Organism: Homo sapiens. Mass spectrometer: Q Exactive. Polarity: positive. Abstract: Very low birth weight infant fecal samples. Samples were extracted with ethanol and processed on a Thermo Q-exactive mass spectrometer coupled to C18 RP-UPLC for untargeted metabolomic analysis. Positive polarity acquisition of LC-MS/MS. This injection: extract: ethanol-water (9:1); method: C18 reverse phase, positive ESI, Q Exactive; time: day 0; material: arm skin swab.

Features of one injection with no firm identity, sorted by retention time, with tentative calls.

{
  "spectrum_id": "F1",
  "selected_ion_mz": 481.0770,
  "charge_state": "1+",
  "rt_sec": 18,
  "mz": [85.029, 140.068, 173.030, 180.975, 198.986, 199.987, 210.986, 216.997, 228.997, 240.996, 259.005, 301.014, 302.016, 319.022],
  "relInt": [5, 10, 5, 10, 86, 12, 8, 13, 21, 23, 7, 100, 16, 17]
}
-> Mass differences fit C6H12O6 to 301.014. By mass alone: 85.029 C4H5O2+. No formula scored well. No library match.

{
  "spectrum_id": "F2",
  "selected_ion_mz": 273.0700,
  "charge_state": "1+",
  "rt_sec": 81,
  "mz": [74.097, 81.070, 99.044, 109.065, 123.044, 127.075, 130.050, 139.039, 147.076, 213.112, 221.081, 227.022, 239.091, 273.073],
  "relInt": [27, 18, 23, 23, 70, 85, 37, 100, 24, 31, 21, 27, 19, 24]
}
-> By mass alone: 130.050 C5H8NO3+, 81.070 C6H9+. No formula scored well. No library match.

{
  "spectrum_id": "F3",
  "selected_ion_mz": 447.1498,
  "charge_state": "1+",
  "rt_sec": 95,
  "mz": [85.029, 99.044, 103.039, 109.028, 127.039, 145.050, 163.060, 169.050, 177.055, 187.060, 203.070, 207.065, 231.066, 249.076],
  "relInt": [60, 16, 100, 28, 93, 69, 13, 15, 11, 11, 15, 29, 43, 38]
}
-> [M+H]+ of C19H26O12; a weak lead is COc1cc(OC2OC(COC(=O)CC(C)(O)CC(=O)O)C(O)C(O)C2O)ccc1O or something close to it. (p = 0.51).
Fragment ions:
- 249.076: C13H13O5+
- 231.066: C13H11O4+
- 207.065: C11H11O4+
- 203.070: C12H11O3+
- 187.060: C8H11O5+
- 177.055: C10H9O3+
- 169.050: C8H9O4+
- 163.060: C6H11O5+
- 145.050: C6H9O4+
- 127.039: C6H7O3+
- 109.028: C6H5O2+
- 103.039: C4H7O3+
- 99.044: C5H7O2+
- 85.029: C4H5O2+
Structure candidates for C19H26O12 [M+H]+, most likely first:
- COc1cc(OC2OC(COC(=O)CC(C)(O)CC(=O)O)C(O)C(O)C2O)ccc1O: 0.23
- something else: 0.77

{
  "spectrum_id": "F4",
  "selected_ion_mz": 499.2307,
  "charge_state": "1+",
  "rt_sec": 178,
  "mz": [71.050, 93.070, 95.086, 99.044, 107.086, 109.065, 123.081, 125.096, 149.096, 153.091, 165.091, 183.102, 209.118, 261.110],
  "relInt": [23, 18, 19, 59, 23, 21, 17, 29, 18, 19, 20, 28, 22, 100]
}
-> Best ion formula, uncertain: C26H36NaO8+. Another ion of the same compound would help confirm this. (p = 0.67).
Fragment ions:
- 261.110: C13H18NaO4+
- 209.118: C12H17O3+
- 183.102: C10H15O3+
- 165.091: C10H13O2+
- 153.091: C9H13O2+
- 149.096: C10H13O+
- 109.065: C7H9O+
- 107.086: C8H11+
- 99.044: C5H7O2+
- 95.086: C7H11+
- 93.070: C7H9+
- 71.050: C4H7O+

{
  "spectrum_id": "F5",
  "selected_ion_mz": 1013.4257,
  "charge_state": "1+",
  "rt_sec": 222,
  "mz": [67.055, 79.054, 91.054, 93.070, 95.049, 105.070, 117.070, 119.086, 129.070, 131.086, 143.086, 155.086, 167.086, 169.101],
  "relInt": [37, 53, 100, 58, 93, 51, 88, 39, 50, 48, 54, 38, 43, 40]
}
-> By mass alone: 169.101 C13H13+, 155.086 C12H11+, 143.086 C11H11+, 131.086 C10H11+, 129.070 C10H9+, 119.086 C9H11+, 117.070 C9H9+, 105.070 C8H9+, 93.070 C7H9+, 91.054 C7H7+, 79.054 C6H7+, 67.055 C5H7+. Often a marker: 91.054 (benzyl or tropylium); isomers are possible. No formula scored well. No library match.

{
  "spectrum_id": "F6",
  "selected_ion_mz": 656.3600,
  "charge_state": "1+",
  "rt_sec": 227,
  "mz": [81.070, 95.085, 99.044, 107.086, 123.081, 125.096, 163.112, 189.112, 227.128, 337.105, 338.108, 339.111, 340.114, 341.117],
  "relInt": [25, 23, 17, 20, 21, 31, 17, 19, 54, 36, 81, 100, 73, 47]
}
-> Best ion formula, uncertain: C31H55NNaO12+. Another ion of the same compound would help confirm this. (p = 0.77).
Fragment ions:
- 339.111: C19H17NO5+•
- 227.128: C12H19O4+
- 189.112: C9H17O4+
- 163.112: C11H15O+
- 107.086: C8H11+
- 99.044: C5H7O2+
- 95.085: C7H11+
- 81.070: C6H9+

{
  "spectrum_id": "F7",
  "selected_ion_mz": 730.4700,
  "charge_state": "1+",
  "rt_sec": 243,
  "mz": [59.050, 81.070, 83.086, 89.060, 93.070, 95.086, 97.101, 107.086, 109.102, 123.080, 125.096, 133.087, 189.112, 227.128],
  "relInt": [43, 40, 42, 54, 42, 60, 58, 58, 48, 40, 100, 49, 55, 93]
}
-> By mass alone: 133.087 C6H13O3+, 109.102 C8H13+, 107.086 C8H11+, 97.101 C7H13+, 95.086 C7H11+, 93.070 C7H9+, 89.060 C4H9O2+, 83.086 C6H11+, 81.070 C6H9+, 59.050 C3H7O+. Often a marker: 133.087 (polyethylene glycol unit), 89.060 (polyethylene glycol unit); isomers are possible. Formula candidates: C38H68NO12+ 0.09. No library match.

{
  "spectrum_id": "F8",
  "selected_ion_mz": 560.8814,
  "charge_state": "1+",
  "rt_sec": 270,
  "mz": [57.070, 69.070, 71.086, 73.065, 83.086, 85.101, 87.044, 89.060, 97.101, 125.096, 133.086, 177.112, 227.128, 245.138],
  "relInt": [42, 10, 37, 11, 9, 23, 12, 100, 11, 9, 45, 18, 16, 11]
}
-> By mass alone: 97.101 C7H13+, 89.060 C4H9O2+, 87.044 C4H7O2+, 85.101 C6H13+, 83.086 C6H11+, 71.086 C5H11+, 69.070 C5H9+, 57.070 C4H9+. Often a marker: 89.060 (polyethylene glycol unit); isomers are possible. No formula scored well. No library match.

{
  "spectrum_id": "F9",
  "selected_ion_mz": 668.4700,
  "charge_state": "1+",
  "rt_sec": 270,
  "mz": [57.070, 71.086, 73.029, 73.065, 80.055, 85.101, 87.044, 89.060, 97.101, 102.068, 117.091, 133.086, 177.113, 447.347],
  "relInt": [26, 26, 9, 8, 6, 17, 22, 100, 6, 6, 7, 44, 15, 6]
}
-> By mass alone: 97.101 C7H13+, 89.060 C4H9O2+, 87.044 C4H7O2+, 85.101 C6H13+, 73.029 C3H5O2+, 71.086 C5H11+, 57.070 C4H9+. Often a marker: 89.060 (polyethylene glycol unit); isomers are possible. Formula candidates: C37H66NO9+ 0.18. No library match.

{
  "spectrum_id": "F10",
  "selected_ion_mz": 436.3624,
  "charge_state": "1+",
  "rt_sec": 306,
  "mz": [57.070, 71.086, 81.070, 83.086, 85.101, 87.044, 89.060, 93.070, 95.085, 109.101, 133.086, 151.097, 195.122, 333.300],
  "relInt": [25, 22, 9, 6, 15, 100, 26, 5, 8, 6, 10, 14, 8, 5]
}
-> Likely formula C23H46O6 ([M+NH4]+, ion C23H50NO6+). This scan alone may not settle the call. (p = 0.77).
Fragment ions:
- 333.300: C19H41O4+
- 195.122: C8H19O5+
- 151.097: C6H15O4+
- 109.101: C8H13+
- 95.085: C7H11+
- 93.070: C7H9+
- 87.044: C4H7O2+
- 85.101: C6H13+
- 83.086: C6H11+
- 81.070: C6H9+
- 71.086: C5H11+
- 57.070: C4H9+
Structure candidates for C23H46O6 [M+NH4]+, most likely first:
- 2-[2-[2-(2-tridecoxyethoxy)ethoxy]ethoxy]ethyl acetate, CCCCCCCCCCCCCOCCOCCOCCOCCOC(C)=O: 0.35
- something else: 0.65

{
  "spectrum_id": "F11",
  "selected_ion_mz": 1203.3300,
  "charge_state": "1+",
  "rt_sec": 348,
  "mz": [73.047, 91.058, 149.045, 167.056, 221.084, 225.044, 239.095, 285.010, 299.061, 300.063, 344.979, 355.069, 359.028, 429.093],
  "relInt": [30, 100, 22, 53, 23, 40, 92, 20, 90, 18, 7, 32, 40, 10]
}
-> Reads as siloxane background ion. (p = 0.95)

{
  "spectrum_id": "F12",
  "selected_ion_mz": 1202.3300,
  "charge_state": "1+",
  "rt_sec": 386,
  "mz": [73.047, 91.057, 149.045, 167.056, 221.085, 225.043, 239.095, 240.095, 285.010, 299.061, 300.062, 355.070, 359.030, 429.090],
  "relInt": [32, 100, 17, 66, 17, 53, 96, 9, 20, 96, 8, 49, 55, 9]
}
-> Reads as siloxane background ion. (p = 0.95)

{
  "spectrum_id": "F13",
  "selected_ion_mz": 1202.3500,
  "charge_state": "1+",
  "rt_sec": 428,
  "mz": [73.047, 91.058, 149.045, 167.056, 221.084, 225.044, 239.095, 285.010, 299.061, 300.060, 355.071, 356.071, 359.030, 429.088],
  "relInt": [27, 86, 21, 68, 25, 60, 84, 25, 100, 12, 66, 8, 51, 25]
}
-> Reads as siloxane background ion. (p = 0.95)

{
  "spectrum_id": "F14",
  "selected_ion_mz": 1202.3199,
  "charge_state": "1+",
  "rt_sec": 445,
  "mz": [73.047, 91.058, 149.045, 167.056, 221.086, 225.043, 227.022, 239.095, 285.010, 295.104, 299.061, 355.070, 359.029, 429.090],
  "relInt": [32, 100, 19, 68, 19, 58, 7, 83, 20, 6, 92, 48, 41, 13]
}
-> Reads as siloxane background ion. (p = 0.95)
